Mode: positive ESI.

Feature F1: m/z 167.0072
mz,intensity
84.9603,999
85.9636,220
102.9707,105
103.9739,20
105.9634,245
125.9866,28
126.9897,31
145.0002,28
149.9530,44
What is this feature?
Likely inorganic or metal-containing ion. Confidence 0.80. tR 162 s.

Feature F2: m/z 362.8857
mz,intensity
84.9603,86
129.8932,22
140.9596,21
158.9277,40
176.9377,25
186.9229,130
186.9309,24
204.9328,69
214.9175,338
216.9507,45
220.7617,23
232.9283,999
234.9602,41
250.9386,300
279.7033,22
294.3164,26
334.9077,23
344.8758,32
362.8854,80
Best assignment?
Likely inorganic or metal-containing ion. Confidence 0.80. tR 162 s.

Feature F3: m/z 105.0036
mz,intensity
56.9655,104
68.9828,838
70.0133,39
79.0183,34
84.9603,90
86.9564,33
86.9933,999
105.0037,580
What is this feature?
Reads as magnesium adduct ion (MgCH5O4+). Confidence 0.92. tR 162 s.

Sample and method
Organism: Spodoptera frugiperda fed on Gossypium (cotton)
Instrument: Q Exactive
Preparation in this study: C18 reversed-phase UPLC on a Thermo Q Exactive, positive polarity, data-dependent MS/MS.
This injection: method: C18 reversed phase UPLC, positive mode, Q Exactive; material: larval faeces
Study: Massive Cotton pos gutcontent faeces
